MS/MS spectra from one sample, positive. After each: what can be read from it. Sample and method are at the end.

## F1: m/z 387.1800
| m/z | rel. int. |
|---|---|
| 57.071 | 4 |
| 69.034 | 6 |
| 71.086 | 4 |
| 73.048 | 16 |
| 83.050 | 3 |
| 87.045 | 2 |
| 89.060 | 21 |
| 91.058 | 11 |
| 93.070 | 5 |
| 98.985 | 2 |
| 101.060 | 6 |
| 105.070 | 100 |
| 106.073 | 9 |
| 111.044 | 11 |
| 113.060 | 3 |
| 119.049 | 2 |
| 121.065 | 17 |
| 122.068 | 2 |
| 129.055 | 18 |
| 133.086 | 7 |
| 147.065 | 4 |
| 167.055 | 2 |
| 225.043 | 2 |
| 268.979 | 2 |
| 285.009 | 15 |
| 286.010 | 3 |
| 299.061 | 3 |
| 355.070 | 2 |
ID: By mass alone: 111.044 C6H7O2+, 105.070 C8H9+, 101.060 C5H9O2+, 93.070 C7H9+, 89.060 C4H9O2+, 69.034 C4H5O+. No confident formula. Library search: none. Observed at 20.1 min.

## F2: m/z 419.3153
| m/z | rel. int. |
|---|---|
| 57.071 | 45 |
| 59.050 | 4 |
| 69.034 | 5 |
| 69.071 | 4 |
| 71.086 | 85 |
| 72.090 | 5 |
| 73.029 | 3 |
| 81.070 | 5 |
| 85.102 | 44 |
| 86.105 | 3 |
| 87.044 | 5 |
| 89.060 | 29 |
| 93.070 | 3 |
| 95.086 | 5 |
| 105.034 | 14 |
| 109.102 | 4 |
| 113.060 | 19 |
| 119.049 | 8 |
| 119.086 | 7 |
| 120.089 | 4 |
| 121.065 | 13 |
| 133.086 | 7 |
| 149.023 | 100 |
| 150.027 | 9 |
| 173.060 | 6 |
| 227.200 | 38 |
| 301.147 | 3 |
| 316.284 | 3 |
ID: By mass alone: 119.086 C9H11+, 113.060 C6H9O2+, 95.086 C7H11+, 89.060 C4H9O2+, 85.102 C6H13+, 71.086 C5H11+, 69.034 C4H5O+, 57.071 C4H9+. No confident formula. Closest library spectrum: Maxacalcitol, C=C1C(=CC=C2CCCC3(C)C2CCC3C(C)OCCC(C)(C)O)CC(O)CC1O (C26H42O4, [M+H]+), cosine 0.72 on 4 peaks; too weak to name it. Observed at 20.1 min.

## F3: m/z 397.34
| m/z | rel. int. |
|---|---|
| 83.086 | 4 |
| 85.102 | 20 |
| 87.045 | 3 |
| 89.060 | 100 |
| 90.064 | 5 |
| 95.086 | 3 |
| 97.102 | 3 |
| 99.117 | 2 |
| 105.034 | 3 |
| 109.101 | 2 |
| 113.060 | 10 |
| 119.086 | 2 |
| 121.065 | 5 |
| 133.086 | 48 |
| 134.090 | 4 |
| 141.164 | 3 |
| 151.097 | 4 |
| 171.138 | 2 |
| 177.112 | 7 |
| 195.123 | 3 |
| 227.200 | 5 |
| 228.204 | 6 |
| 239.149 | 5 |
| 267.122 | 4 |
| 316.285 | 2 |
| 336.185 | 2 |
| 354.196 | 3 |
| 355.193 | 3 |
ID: By mass alone: 121.065 C8H9O+, 113.060 C6H9O2+, 89.060 C4H9O2+, 85.102 C6H13+. No confident formula. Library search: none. Observed at 20.0 min.

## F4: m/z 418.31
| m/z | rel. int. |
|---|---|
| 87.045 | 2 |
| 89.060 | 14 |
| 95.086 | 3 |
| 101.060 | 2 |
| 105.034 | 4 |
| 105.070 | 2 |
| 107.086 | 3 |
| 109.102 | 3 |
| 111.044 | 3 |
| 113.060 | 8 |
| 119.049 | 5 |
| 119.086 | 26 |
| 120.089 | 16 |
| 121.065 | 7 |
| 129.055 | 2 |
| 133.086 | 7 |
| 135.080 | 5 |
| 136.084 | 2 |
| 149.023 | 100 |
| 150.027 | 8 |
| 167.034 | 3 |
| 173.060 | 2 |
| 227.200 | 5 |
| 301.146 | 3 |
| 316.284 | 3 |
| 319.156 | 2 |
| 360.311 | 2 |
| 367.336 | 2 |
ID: By mass alone: 121.065 C8H9O+, 119.086 C9H11+, 113.060 C6H9O2+, 89.060 C4H9O2+. No confident formula. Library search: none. Observed at 20.1 min.

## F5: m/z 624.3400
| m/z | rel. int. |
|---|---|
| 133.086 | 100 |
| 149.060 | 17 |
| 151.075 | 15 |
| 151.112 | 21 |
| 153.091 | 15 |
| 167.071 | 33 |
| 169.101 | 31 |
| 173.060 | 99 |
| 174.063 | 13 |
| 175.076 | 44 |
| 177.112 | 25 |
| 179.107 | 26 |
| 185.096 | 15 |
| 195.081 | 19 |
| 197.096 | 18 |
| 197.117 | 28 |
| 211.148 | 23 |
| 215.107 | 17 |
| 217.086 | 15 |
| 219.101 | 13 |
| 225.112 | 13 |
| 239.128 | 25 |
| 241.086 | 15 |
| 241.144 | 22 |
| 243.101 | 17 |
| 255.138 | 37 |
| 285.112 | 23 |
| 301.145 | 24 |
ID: No confident formula. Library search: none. Observed at 20.1 min.

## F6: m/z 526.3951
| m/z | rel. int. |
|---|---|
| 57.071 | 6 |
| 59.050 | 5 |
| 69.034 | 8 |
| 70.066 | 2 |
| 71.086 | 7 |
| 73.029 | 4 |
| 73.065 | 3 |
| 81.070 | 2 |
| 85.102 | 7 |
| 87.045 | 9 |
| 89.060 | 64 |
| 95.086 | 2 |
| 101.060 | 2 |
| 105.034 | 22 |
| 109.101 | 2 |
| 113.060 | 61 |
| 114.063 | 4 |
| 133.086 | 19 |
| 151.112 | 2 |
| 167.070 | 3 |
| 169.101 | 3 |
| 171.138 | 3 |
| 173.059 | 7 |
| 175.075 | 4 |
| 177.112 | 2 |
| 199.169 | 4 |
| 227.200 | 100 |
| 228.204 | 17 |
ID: By mass alone: 113.060 C6H9O2+, 89.060 C4H9O2+, 87.045 C4H7O2+, 85.102 C6H13+, 71.086 C5H11+, 69.034 C4H5O+, 57.071 C4H9+. No confident formula. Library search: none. Observed at 20.1 min.

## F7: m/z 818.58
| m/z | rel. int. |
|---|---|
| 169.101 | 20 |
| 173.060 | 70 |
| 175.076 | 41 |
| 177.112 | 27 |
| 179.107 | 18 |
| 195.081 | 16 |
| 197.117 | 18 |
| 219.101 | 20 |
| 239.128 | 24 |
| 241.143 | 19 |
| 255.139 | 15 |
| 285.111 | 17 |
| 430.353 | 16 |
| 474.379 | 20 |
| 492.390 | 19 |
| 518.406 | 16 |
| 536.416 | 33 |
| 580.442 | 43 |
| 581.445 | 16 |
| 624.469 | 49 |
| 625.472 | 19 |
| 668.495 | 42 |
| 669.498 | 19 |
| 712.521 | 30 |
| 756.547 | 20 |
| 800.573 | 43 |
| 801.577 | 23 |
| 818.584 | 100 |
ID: No confident formula. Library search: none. Observed at 20.0 min.

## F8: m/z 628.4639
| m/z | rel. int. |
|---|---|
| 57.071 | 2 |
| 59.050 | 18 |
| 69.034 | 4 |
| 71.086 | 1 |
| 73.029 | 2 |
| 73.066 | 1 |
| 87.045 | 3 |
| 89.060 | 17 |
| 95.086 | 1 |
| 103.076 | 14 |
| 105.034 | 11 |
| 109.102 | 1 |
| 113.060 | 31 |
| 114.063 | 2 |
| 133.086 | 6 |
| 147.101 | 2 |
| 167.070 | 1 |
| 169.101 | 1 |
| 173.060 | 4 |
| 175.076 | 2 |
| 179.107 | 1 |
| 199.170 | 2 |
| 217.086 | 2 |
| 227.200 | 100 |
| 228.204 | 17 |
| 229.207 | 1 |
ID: By mass alone: 113.060 C6H9O2+, 103.076 C5H11O2+, 89.060 C4H9O2+, 59.050 C3H7O+. No confident formula. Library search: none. Observed at 20.0 min.

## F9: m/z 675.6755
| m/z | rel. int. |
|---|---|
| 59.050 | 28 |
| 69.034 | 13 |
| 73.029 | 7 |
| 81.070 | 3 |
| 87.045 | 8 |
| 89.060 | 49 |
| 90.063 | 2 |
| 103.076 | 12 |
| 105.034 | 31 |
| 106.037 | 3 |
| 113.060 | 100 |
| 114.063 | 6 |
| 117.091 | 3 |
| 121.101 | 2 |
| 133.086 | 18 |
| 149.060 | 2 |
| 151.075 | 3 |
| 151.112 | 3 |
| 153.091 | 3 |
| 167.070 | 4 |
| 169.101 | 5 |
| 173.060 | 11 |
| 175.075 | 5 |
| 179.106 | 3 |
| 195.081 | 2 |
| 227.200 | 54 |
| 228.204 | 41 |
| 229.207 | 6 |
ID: By mass alone: 113.060 C6H9O2+, 103.076 C5H11O2+, 89.060 C4H9O2+, 87.045 C4H7O2+, 73.029 C3H5O2+, 69.034 C4H5O+, 59.050 C3H7O+. No confident formula. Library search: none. Observed at 20.2 min.

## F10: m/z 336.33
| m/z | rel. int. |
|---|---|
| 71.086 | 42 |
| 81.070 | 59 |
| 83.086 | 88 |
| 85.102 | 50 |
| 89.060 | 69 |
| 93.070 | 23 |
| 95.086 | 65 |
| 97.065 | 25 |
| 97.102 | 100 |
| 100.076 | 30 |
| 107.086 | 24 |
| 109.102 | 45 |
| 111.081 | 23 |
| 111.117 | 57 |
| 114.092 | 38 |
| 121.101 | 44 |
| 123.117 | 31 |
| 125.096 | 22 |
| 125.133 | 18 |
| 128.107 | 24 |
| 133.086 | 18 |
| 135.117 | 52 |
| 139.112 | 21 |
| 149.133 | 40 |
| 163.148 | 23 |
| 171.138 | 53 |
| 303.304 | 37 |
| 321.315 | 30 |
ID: By mass alone: 135.117 C10H15+, 125.133 C9H17+, 123.117 C9H15+, 121.101 C9H13+, 114.092 C6H12NO+, 111.117 C8H15+, 111.081 C7H11O+, 109.102 C8H13+, 107.086 C8H11+, 100.076 C5H10NO+, 97.102 C7H13+, 97.065 C6H9O+, 95.086 C7H11+, 93.070 C7H9+, 89.060 C4H9O2+, 85.102 C6H13+, 83.086 C6H11+, 81.070 C6H9+, 71.086 C5H11+. No confident formula. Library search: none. Observed at 20.1 min.

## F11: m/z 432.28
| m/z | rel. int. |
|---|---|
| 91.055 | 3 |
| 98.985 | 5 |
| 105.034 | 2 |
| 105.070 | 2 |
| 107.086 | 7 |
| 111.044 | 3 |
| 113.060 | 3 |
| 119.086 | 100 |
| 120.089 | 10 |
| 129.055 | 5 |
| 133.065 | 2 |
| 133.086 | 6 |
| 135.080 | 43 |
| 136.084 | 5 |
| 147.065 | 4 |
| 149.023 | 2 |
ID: By mass alone: 119.086 C9H11+, 107.086 C8H11+. No confident formula. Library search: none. Observed at 20.1 min.

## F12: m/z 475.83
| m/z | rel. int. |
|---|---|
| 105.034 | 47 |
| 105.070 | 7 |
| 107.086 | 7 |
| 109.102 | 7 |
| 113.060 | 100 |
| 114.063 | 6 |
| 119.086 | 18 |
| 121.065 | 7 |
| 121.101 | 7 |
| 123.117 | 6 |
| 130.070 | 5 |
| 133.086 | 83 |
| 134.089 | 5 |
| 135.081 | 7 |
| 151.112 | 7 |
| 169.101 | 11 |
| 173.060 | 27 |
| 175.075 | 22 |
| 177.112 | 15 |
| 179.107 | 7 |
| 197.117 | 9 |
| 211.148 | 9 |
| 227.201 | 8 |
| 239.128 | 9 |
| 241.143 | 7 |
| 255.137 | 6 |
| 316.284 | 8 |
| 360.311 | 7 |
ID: By mass alone: 123.117 C9H15+, 121.101 C9H13+, 119.086 C9H11+, 113.060 C6H9O2+, 109.102 C8H13+, 107.086 C8H11+, 105.070 C8H9+. No confident formula. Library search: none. Observed at 20.1 min.

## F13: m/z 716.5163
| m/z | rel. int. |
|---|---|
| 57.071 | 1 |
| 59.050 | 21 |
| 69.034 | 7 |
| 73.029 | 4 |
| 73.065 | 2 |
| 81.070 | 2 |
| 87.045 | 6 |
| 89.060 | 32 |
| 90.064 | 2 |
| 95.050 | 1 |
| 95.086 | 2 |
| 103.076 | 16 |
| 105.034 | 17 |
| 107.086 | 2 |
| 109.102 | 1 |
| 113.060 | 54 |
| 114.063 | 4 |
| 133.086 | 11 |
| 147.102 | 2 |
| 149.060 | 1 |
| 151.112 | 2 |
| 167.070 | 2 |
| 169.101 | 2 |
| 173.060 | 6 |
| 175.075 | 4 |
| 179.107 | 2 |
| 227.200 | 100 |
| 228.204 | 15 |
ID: By mass alone: 113.060 C6H9O2+, 103.076 C5H11O2+, 89.060 C4H9O2+, 87.045 C4H7O2+, 69.034 C4H5O+, 59.050 C3H7O+. No confident formula. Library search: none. Observed at 20.0 min.

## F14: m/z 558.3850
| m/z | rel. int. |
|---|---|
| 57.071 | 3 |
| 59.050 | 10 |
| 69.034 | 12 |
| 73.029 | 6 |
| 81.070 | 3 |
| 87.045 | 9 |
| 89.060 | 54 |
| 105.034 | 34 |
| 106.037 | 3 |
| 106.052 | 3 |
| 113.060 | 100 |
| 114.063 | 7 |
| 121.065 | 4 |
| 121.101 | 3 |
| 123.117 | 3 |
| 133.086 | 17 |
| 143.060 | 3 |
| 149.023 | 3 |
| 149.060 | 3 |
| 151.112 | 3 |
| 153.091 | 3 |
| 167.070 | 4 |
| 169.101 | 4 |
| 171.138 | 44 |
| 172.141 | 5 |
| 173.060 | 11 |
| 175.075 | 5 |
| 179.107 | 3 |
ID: By mass alone: 113.060 C6H9O2+, 89.060 C4H9O2+, 87.045 C4H7O2+, 73.029 C3H5O2+, 69.034 C4H5O+, 59.050 C3H7O+. No confident formula. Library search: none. Observed at 20.1 min.

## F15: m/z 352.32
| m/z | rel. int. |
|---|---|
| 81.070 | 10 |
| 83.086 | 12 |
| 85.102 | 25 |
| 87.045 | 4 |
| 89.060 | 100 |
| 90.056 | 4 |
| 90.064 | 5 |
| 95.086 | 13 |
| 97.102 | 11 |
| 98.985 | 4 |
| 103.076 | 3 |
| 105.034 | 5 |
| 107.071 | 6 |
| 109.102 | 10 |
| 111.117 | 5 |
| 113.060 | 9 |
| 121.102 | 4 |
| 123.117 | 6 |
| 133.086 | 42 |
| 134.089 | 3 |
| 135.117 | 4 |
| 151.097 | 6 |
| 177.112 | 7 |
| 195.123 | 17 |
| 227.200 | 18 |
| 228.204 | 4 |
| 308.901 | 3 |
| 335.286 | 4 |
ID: By mass alone: 123.117 C9H15+, 113.060 C6H9O2+, 111.117 C8H15+, 109.102 C8H13+, 107.071 C4H11O3+, 97.102 C7H13+, 95.086 C7H11+, 89.060 C4H9O2+, 85.102 C6H13+, 83.086 C6H11+, 81.070 C6H9+. No confident formula. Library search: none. Observed at 20.2 min.

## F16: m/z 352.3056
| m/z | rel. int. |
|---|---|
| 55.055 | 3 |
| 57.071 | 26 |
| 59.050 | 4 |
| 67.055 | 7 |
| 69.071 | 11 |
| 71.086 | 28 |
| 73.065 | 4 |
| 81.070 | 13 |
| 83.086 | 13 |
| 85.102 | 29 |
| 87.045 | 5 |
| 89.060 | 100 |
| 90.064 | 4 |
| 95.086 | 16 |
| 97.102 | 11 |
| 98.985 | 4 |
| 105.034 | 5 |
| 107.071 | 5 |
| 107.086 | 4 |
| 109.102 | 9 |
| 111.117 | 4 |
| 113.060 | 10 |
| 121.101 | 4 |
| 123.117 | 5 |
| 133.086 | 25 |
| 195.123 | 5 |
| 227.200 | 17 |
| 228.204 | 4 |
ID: By mass alone: 113.060 C6H9O2+, 109.102 C8H13+, 97.102 C7H13+, 95.086 C7H11+, 89.060 C4H9O2+, 87.045 C4H7O2+, 85.102 C6H13+, 83.086 C6H11+, 81.070 C6H9+, 71.086 C5H11+, 69.071 C5H9+, 67.055 C5H7+, 57.071 C4H9+. No confident formula. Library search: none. Observed at 20.0 min.

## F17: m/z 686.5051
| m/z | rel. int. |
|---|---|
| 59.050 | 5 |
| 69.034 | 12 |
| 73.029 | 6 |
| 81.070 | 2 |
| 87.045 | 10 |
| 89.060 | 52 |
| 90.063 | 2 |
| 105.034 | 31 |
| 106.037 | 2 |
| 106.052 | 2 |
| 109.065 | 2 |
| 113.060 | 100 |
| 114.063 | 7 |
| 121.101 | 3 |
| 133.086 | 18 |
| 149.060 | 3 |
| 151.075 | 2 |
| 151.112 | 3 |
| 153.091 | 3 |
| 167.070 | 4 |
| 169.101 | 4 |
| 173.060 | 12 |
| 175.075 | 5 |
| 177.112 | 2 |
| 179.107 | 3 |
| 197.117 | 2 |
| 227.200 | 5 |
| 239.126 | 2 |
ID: By mass alone: 113.060 C6H9O2+, 89.060 C4H9O2+, 87.045 C4H7O2+, 73.029 C3H5O2+, 69.034 C4H5O+. No confident formula. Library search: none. Observed at 20.0 min.

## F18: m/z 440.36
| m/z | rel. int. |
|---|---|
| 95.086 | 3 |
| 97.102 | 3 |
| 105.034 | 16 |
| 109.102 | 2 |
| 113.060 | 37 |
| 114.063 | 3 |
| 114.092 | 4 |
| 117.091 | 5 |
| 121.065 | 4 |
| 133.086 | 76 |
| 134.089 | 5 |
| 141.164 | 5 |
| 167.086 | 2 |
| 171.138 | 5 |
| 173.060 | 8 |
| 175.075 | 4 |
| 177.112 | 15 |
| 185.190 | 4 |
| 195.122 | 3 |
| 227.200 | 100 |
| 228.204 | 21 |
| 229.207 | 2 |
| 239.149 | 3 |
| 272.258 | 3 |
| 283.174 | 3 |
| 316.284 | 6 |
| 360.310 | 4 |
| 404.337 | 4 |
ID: By mass alone: 113.060 C6H9O2+. No confident formula. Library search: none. Observed at 20.1 min.

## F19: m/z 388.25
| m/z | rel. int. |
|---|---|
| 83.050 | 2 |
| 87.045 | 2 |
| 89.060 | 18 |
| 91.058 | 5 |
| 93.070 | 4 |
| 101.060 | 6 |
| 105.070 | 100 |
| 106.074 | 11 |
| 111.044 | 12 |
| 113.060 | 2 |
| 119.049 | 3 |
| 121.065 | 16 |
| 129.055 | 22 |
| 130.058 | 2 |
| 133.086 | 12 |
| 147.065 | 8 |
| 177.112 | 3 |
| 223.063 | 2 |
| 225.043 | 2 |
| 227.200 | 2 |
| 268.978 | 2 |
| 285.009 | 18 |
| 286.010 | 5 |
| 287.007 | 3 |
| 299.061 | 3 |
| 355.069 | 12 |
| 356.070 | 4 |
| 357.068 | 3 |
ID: Likely siloxane background ion. This scan alone may not settle the call. Estimated probability 0.93. Observed at 20.1 min.

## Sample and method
Species: Theonella swinhoei
MS platform: Q Exactive
Preparation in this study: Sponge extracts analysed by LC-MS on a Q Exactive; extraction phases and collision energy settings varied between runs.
Study: Theonella swinhoei (white chemotype)
